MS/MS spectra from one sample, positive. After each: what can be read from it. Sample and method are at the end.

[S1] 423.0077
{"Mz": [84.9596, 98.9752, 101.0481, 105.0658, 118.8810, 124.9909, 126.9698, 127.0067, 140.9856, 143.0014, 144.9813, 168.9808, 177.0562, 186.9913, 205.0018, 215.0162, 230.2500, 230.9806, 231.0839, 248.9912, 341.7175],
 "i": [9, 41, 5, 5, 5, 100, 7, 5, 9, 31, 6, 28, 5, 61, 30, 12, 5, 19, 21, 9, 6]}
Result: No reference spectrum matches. Tentative formulas, best first: C10H17O14P2+ 0.52. Under C10H17O14P2+: peaks explained: 248.9912 C4H11O8P2+, 231.0839 C10H15O6+, 230.9806 C4H9O7P2+, 215.0162 C8H7O7+, 205.0018 C3H11O6P2+, 186.9913 C3H9O5P2+, 177.0562 C10H9O3+, 168.9808 C3H7O4P2+, 144.9813 CH7O4P2+, 143.0014 C2H9O3P2+, 140.9856 C2H7O3P2+, 126.9698 CH5O3P2+. Elutes at 1.8 min.

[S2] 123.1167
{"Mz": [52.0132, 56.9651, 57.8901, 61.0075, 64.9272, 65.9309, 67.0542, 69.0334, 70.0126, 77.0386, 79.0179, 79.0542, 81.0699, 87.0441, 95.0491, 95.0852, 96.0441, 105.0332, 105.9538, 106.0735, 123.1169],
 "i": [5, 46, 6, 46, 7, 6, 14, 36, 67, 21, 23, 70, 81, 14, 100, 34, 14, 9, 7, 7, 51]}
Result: Tentative composition C9H15+. May be an in-source fragment. Elutes at 1.8 min.

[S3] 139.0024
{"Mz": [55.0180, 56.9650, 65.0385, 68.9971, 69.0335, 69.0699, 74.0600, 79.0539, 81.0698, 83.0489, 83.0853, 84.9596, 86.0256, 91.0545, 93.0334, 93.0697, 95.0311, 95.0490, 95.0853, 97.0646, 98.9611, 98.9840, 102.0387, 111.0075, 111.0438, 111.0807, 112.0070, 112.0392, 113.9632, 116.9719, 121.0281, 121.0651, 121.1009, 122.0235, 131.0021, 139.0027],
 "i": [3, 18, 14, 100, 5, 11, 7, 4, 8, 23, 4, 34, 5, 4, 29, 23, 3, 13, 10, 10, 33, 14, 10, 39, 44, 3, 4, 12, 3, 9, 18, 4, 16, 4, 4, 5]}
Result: Ion formula C6H3O4+; adduct and structure open. May be an in-source fragment. Some main peaks are unassigned, so the spectrum may be mixed. Elutes at 1.7 min.

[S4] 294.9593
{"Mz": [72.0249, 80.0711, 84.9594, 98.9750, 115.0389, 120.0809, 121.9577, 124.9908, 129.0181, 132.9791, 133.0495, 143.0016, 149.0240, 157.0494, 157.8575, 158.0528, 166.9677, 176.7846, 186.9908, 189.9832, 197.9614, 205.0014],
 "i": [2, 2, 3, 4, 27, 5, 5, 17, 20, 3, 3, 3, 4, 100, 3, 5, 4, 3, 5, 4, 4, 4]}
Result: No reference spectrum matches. Tentative formulas, best first: C10H9Cl2O4S+ 0.09. Elutes at 1.8 min.

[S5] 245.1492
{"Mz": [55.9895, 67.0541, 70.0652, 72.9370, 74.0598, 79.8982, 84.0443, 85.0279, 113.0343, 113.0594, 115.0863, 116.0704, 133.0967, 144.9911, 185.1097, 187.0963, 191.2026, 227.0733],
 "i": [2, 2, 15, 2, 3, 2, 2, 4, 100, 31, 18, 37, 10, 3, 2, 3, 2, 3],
 "ann": ["", "", "C4H8N+", "", "", "", "", "", "C4H5N2O2+", "C6H9O2+", "C5H11N2O+", "C5H10NO2+", "C5H13N2O2+", "", "", "", "", ""]}
Result: C11H21N2O4+; most likely C11H20N2O4 as [M+H]+. No structure assigned. Estimated probability 0.79. Elutes at 1.8 min.

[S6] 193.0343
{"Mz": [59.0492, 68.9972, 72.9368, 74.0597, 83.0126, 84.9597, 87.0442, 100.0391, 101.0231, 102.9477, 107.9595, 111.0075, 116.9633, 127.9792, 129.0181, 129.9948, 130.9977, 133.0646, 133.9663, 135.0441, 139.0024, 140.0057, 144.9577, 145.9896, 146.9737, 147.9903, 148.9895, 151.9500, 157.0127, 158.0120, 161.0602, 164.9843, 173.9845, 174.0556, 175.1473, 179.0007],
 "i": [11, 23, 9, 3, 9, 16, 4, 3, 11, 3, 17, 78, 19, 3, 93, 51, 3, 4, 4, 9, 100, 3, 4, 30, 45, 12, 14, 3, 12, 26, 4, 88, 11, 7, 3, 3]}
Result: Tentatively Citric acid, O=C(O)CC(O)(CC(=O)O)C(=O)O or a related isomer (C6H8O7, [M+H]+). Elutes at 1.7 min.

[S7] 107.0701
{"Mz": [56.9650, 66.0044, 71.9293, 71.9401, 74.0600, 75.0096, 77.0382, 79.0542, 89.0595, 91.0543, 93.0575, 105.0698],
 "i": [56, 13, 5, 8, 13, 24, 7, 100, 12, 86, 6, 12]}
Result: Ion formula C4H11O3+; adduct and structure open. Some main peaks are unassigned, so the spectrum may be mixed. Elutes at 1.7 min.

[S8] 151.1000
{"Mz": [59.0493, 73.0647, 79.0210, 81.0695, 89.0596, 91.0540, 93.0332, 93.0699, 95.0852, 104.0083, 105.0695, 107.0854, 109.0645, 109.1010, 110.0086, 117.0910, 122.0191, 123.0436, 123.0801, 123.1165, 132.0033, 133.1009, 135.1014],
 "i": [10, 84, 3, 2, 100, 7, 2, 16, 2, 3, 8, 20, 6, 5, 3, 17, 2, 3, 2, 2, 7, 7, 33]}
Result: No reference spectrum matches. No formula scored well. Elutes at 1.7 min.

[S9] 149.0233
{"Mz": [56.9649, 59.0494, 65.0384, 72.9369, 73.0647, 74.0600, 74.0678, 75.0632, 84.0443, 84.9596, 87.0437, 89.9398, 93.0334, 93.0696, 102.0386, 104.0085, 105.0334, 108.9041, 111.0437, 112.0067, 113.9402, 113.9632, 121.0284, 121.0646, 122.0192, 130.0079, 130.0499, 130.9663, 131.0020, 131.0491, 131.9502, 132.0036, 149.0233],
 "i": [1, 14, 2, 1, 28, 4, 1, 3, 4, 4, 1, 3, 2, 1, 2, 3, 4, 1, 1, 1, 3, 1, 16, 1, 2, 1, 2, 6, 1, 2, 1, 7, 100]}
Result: Ion formula C8H5O3+; adduct and structure open. This scan alone may not settle the call. Elutes at 1.7 min.

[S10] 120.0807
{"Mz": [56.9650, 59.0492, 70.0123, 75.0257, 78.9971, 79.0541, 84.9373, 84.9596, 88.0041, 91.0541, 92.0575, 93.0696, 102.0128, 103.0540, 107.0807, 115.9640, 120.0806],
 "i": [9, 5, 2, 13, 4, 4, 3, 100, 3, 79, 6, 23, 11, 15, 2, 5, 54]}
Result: Ion formula C8H10N+; adduct and structure open. May be an in-source fragment. Elutes at 1.8 min.

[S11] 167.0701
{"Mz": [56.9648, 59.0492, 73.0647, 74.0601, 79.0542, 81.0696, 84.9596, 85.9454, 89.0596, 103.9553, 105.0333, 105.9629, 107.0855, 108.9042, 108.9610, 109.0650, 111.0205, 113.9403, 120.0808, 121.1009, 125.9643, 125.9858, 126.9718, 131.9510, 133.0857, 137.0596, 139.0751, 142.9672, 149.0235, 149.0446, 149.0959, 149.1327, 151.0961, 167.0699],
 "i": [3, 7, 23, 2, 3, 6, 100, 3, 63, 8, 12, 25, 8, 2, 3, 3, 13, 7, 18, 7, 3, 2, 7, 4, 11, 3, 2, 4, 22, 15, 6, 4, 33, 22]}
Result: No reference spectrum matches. No formula scored well. Small ions: 89.0596 C4H9O2+, 59.0492 C3H7O+. Elutes at 1.8 min.

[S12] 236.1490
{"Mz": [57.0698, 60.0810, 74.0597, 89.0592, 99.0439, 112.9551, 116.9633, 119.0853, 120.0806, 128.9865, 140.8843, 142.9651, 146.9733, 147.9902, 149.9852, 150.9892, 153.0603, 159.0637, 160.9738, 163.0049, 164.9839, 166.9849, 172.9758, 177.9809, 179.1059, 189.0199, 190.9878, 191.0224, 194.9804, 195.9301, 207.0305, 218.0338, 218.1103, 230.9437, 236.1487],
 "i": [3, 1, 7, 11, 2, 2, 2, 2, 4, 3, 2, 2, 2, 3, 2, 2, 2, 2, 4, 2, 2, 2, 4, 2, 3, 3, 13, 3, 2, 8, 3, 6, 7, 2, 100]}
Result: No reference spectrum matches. No formula scored well. Small ions: 89.0592 C4H9O2+, 74.0597 C3H8NO+, 60.0810 C3H10N+, 57.0698 C4H9+. Elutes at 1.7 min.

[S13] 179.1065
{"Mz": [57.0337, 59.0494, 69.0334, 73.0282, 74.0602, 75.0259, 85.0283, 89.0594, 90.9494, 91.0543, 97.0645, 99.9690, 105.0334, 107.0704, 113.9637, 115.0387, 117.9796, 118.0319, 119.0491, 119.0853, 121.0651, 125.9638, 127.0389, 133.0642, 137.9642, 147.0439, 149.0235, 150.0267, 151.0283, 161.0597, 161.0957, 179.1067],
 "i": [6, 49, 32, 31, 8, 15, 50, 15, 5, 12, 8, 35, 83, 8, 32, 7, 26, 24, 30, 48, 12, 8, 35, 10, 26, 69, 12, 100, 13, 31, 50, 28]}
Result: C11H15O2+; most likely C11H14O2 as [M+H]+. No structure assigned. Elutes at 1.8 min.

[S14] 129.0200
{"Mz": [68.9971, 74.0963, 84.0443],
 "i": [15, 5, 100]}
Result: Tentative composition C5H5O4+. Some main peaks are unassigned, so the spectrum may be mixed. Elutes at 1.8 min.

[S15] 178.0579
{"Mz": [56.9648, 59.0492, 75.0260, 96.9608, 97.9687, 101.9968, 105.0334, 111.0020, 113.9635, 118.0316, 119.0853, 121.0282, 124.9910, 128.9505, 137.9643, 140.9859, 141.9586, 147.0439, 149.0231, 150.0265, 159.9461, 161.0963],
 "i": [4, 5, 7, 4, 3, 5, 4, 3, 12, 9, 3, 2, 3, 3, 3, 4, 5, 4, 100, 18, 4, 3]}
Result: C10H9O3+; most likely C10H8O3 as [M+H]+. No structure assigned. What was isolated is the M+1 isotope of that ion. Estimated probability 0.77. Elutes at 1.8 min.

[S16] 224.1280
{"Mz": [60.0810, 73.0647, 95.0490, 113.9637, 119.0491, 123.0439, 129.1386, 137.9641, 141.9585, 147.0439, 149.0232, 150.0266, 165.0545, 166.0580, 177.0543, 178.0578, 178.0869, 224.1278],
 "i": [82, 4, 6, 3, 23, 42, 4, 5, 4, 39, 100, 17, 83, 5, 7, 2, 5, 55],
 "ann": ["C3H10N+", "C4H9O+", "C6H7O+", "", "C8H7O+", "C7H7O2+", "", "", "", "C9H7O2+", "", "", "C9H9O3+", "", "", "", "C10H12NO2+", "precursor"]}
Result: Tentative composition C12H18NO3+. Estimated probability 0.81. Elutes at 1.7 min.

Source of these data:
Organisms in the study include: Bacteria, Fungi
MS platform: Q Exactive Plus
Method: reverse phase LC-MS/MS, Q Exactive Plus
Extract: ethanol swab extract
Material: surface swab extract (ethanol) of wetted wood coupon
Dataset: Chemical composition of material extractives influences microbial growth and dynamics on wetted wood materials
Keywords: metabolomics, built environment, wood
